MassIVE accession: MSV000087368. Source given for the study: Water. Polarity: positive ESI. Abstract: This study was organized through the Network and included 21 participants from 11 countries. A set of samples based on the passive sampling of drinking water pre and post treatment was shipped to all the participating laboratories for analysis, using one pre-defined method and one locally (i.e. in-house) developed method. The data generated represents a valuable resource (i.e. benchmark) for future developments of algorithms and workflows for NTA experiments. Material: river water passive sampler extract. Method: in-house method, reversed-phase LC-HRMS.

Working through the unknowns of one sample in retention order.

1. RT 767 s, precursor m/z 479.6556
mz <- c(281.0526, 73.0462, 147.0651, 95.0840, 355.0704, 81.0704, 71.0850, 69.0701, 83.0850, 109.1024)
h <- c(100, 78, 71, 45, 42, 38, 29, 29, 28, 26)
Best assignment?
Low-mass fragments fit 147.0651 C6H11O4+, 81.0704 C6H9+, 69.0701 C5H9+. No confident formula. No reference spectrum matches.

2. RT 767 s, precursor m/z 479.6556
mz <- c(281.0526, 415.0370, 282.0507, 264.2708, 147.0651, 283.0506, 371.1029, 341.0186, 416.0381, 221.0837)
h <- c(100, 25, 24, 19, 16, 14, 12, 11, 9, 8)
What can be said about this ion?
Likely siloxane background ion.

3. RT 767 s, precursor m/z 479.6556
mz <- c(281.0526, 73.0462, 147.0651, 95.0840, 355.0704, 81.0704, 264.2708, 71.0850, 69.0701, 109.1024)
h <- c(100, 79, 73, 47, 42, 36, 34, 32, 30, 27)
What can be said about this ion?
Low-mass fragments fit 147.0651 C6H11O4+, 81.0704 C6H9+, 69.0701 C5H9+. No confident formula. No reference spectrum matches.

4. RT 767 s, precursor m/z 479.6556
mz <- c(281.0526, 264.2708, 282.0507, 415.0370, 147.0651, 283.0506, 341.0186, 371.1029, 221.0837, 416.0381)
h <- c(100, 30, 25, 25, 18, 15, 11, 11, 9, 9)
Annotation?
Likely siloxane background ion.

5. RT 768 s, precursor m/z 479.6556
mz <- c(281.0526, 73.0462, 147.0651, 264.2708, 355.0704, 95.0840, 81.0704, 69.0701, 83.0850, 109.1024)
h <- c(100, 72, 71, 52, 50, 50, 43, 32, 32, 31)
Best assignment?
Low-mass fragments fit 147.0651 C6H11O4+, 81.0704 C6H9+, 69.0701 C5H9+. No confident formula. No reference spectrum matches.

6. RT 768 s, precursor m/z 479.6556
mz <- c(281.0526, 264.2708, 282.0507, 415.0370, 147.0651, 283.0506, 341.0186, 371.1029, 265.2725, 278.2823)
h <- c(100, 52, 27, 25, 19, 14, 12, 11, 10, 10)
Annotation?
Likely siloxane background ion.

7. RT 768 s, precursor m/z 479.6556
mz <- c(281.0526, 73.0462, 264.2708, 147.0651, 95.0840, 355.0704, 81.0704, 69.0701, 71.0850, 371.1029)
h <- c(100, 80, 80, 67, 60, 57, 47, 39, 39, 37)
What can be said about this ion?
Low-mass fragments fit 147.0651 C6H11O4+, 81.0704 C6H9+, 69.0701 C5H9+. No confident formula. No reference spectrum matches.

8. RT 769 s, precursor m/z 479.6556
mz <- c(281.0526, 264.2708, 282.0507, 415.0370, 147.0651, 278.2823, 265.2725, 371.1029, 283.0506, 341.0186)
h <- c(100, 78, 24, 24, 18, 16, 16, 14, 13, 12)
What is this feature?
Low-mass fragments fit 147.0651 C6H11O4+. No confident formula. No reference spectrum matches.

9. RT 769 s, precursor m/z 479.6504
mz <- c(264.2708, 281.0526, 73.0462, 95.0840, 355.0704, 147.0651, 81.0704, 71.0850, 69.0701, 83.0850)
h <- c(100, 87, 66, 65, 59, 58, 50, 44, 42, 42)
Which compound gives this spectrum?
Low-mass fragments fit 147.0651 C6H11O4+, 81.0704 C6H9+, 69.0701 C5H9+. No confident formula. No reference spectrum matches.

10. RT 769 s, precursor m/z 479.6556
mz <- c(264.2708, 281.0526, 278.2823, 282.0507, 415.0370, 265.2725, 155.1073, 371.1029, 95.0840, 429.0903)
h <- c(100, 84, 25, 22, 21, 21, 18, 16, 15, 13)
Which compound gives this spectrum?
No confident formula. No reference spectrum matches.

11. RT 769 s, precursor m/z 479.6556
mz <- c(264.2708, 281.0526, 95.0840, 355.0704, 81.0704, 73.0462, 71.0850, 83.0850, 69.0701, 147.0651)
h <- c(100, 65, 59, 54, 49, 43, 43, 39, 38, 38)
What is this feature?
Low-mass fragments fit 147.0651 C6H11O4+, 81.0704 C6H9+, 69.0701 C5H9+. No confident formula. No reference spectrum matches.

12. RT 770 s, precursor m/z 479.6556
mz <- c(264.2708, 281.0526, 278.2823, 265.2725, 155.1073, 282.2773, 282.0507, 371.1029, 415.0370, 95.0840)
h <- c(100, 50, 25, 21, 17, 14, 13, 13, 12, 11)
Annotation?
No confident formula. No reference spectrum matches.

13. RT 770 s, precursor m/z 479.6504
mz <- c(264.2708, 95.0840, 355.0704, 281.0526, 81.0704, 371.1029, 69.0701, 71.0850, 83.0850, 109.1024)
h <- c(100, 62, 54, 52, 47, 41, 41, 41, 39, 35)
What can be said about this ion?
Low-mass fragments fit 81.0704 C6H9+, 69.0701 C5H9+. No confident formula. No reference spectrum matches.

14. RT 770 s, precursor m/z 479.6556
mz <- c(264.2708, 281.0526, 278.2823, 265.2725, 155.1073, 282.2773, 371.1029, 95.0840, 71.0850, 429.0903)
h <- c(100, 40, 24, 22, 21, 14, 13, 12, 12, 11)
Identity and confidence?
Likely siloxane background ion. This scan alone may not settle the call.

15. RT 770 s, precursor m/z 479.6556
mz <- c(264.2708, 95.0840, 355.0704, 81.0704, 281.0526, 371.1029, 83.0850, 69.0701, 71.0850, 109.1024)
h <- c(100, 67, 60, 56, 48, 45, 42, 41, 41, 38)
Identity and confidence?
Low-mass fragments fit 81.0704 C6H9+, 69.0701 C5H9+. No confident formula. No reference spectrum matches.
